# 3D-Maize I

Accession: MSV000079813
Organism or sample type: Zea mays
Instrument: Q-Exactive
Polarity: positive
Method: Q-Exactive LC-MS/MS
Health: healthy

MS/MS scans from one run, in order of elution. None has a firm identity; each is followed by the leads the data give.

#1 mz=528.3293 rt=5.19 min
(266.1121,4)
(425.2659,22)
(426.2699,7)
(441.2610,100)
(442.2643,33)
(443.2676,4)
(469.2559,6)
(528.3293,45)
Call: Likely the lipid LDGTS 19:5 (C29H47NO6, [M+Na]+). Another ion of the same compound would help confirm this. Confidence 0.73.

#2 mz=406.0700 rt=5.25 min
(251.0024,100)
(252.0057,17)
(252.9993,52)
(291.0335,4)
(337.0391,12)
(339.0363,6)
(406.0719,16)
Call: Likely Difenoconazole, CC1COC(Cn2cncn2)(c2ccc(Oc3ccc(Cl)cc3)cc2Cl)O1 (C19H17Cl2N3O3, [M+H]+). Confidence 0.90.
Chance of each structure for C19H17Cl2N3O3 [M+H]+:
Difenoconazole, CC1COC(Cn2cncn2)(c2ccc(Oc3ccc(Cl)cc3)cc2Cl)O1 0.90
other 0.10

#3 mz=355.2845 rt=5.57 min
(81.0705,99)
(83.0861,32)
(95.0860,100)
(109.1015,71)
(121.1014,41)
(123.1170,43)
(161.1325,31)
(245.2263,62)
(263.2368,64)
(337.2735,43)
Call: C21H39O4+; most likely C21H38O4 as [M+H]+. No structure assigned. Confidence 0.96.

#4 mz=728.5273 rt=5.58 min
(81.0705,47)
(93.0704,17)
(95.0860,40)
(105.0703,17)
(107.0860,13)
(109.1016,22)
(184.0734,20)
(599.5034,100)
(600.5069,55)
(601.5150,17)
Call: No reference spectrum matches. No confident formula. Low-mass fragments fit 109.1016 C8H13+, 107.0860 C8H11+, 105.0703 C8H9+, 95.0860 C7H11+, 93.0704 C7H9+, 81.0705 C6H9+.

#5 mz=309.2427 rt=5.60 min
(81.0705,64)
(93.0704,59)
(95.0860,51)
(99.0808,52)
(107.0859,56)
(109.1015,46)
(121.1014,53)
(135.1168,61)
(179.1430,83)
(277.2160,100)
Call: A weak lead: FA 18:3;O methyl ester, C19H32O3, [M+H]+. Confidence 0.62.

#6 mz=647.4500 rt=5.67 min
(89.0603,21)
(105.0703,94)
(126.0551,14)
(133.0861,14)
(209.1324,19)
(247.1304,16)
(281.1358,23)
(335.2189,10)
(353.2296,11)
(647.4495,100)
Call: Tentative composition C36H64NaO8+. Another ion of the same compound would help confirm this. Confidence 0.66.

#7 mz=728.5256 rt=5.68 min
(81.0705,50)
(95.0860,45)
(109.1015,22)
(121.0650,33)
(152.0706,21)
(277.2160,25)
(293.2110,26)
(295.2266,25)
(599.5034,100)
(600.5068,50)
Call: Tentative composition C40H75NO8P+. Confidence 0.79.
Chance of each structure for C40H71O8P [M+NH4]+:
CCCCCC=CCC=CCCCCCCCC(=O)OCC(COP(=O)(O)OC)OC(=O)CCCCCCCC=CCC=CCCCCC 0.13
other 0.87

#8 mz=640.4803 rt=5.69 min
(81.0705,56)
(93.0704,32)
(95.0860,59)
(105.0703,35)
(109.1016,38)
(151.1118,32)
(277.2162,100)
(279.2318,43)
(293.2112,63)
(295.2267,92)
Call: C36H66NO8+; most likely C36H62O8 as [M+NH4]+. No structure assigned. Confidence 0.72.

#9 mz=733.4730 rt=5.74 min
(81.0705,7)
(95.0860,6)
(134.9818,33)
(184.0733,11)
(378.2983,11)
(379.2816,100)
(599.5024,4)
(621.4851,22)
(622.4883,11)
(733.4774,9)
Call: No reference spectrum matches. No confident formula. Low-mass fragments fit 95.0860 C7H11+, 81.0705 C6H9+.

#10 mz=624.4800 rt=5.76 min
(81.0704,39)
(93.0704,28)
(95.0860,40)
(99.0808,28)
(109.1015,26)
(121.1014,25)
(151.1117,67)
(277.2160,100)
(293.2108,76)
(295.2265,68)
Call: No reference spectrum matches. No confident formula. Low-mass fragments fit 109.1015 C8H13+, 99.0808 C6H11O+, 95.0860 C7H11+, 93.0704 C7H9+, 81.0704 C6H9+.

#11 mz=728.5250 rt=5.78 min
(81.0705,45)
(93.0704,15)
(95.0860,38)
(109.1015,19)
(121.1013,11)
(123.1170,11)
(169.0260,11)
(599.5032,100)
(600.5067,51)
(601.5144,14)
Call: [M+NH4]+ of C40H71O8P; probably CCCCCC=CCC=CCCCCCCCC(=O)OCC(COP(=O)(O)OC)OC(=O)CCCCCCCC=CCC=CCCCCC or a near isomer. Confidence 0.72.
Chance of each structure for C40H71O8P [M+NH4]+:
CCCCCC=CCC=CCCCCCCCC(=O)OCC(COP(=O)(O)OC)OC(=O)CCCCCCCC=CCC=CCCCCC 0.72
CCC=CCC=CCC=CCCCCCCCCCC(=O)OC(COC(=O)CCCCCCCC=CCCCCCC)COP(=O)(O)OC 0.03
other 0.25

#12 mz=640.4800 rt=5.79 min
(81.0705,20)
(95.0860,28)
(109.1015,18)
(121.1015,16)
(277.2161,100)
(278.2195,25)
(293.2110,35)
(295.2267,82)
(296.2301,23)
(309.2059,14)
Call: C36H66NO8+; most likely C36H62O8 as [M+NH4]+. No structure assigned. Confidence 0.71.

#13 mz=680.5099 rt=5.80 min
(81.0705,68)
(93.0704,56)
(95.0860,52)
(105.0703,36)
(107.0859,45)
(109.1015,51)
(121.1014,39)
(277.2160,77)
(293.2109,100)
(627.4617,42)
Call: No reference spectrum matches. Formula candidates: C39H70NO8+ (score 0.86, explains 91%). If right, neutral C39H69NO8, [M+H]+. Low-mass fragments fit 109.1015 C8H13+, 107.0859 C8H11+, 105.0703 C8H9+, 95.0860 C7H11+, 93.0704 C7H9+, 81.0705 C6H9+.

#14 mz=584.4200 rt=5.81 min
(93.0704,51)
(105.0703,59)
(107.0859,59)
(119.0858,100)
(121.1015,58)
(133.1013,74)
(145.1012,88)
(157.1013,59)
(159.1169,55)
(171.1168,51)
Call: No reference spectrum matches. No confident formula. Low-mass fragments fit 159.1169 C12H15+, 157.1013 C12H13+, 145.1012 C11H13+, 133.1013 C10H13+, 119.0858 C9H11+, 107.0859 C8H11+, 105.0703 C8H9+, 93.0704 C7H9+.

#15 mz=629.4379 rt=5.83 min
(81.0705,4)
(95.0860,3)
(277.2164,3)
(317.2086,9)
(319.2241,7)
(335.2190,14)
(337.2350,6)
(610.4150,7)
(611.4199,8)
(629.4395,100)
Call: C36H62NaO7+; most likely C36H62O7 as [M+Na]+. No structure assigned. This scan alone may not settle the call. Confidence 0.82.

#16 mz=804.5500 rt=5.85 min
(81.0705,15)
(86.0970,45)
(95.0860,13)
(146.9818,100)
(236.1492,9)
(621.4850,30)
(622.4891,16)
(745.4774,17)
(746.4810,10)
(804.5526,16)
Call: A weak lead: PC 36:4, C44H80NO8P, [M+Na]+. Confidence 0.59.

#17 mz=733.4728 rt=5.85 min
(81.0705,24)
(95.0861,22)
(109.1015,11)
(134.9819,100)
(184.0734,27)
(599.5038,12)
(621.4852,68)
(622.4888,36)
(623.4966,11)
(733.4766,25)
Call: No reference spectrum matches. No confident formula. Low-mass fragments fit 109.1015 C8H13+, 95.0861 C7H11+, 81.0705 C6H9+.

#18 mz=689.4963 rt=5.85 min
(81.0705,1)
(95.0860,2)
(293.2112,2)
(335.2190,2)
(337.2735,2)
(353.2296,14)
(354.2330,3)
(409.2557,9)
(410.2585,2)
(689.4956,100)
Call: Tentative composition C39H70NaO8+. The call may need more than this one scan. Confidence 0.64.

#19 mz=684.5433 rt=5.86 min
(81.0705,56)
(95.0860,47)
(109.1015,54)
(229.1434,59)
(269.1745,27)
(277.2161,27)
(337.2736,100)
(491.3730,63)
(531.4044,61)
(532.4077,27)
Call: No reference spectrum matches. No confident formula. Low-mass fragments fit 109.1015 C8H13+, 95.0860 C7H11+, 81.0705 C6H9+.

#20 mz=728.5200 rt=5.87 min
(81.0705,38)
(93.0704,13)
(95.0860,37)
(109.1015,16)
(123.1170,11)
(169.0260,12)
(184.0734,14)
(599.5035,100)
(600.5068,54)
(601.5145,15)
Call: [M+NH4]+ of C40H71O8P; probably CCCCCC=CCC=CCCCCCCCC(=O)OCC(COP(=O)(O)OC)OC(=O)CCCCCCCC=CCC=CCCCCC or a near isomer. Confidence 0.72.
Chance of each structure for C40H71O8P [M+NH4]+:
CCCCCC=CCC=CCCCCCCCC(=O)OCC(COP(=O)(O)OC)OC(=O)CCCCCCCC=CCC=CCCCCC 0.72
CCC=CCC=CCC=CCCCCCCCCCC(=O)OC(COC(=O)CCCCCCCC=CCCCCCC)COP(=O)(O)OC 0.03
other 0.25

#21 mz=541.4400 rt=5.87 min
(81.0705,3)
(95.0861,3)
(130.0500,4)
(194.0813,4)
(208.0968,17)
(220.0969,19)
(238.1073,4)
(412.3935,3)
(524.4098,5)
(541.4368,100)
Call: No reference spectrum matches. Formula candidates: C31H61N2O3S+ (score 0.81, explains 81%). Low-mass fragments fit 130.0500 C5H8NO3+, 95.0861 C7H11+, 81.0705 C6H9+.

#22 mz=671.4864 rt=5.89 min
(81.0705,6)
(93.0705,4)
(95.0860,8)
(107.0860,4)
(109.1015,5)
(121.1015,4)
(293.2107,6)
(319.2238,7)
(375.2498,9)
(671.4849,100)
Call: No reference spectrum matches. No confident formula. Low-mass fragments fit 109.1015 C8H13+, 107.0860 C8H11+, 95.0860 C7H11+, 93.0705 C7H9+, 81.0705 C6H9+.

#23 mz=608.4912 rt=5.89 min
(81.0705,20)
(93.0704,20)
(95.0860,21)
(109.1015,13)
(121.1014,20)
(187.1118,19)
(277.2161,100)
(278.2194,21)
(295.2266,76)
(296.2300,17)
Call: Tentative composition C36H66NO6+.

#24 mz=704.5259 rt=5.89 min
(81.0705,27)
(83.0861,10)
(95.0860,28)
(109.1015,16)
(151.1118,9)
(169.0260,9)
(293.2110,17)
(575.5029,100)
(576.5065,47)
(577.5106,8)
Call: C38H75NO8P+; most likely C38H71O8P as [M+NH4]+. No structure assigned. Confidence 0.96.
Chance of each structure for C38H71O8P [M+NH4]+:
CCCCCC=CCC=CCCCCCCCC(=O)OC(COC(=O)CCCCCCCCCCCCCCC)COP(=O)(O)OC 0.30
CCCCCC=CCC=CCCCCCCCC(=O)OCC(COP(=O)(O)OC)OC(=O)CCCCCCCCCCCCCCC (in silico) 0.04
other 0.66

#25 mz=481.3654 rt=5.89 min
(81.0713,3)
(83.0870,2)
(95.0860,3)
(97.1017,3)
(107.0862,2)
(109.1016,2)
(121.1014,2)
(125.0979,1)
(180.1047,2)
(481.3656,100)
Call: Tentative composition C30H50NaO3+. Another ion of the same compound would help confirm this.

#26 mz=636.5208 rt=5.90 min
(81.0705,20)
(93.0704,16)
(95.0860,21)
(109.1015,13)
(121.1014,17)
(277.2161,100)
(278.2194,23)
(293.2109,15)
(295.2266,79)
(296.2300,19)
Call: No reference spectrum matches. Formula candidates: C38H70NO6+ (score 0.79, explains 89%). Low-mass fragments fit 109.1015 C8H13+, 95.0860 C7H11+, 93.0704 C7H9+, 81.0705 C6H9+.

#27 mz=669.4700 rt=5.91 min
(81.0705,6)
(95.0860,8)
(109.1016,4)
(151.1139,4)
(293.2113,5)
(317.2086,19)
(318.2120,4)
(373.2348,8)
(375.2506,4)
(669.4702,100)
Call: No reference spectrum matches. No confident formula. Low-mass fragments fit 109.1016 C8H13+, 95.0860 C7H11+, 81.0705 C6H9+.

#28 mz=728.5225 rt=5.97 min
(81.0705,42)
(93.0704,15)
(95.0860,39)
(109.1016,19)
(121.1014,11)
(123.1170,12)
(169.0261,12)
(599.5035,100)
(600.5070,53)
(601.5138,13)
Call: Tentative composition C40H75NO8P+. Confidence 0.79.

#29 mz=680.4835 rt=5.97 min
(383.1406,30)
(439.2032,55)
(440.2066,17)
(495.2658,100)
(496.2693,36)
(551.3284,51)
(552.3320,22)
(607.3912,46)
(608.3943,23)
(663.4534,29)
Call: Likely Tris(2,4-di-tert-butylphenyl)phosphate, CC(C)(C)c1ccc(OP(=O)(Oc2ccc(C(C)(C)C)cc2C(C)(C)C)Oc2ccc(C(C)(C)C)cc2C(C)(C)C)c(C(C)(C)C)c1 (C42H63O4P, [M+NH4]+). Confidence 0.83.
Chance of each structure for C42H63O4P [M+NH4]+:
Tris(2,4-di-tert-butylphenyl)phosphate, CC(C)(C)c1ccc(OP(=O)(Oc2ccc(C(C)(C)C)cc2C(C)(C)C)Oc2ccc(C(C)(C)C)cc2C(C)(C)C)c(C(C)(C)C)c1 0.83
other 0.17

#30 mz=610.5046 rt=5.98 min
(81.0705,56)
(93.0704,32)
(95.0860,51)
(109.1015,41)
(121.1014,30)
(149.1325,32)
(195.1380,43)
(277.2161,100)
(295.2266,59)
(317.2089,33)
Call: C36H68NO6+; most likely C36H64O6 as [M+NH4]+. No structure assigned. This scan alone may not settle the call. Confidence 0.91.
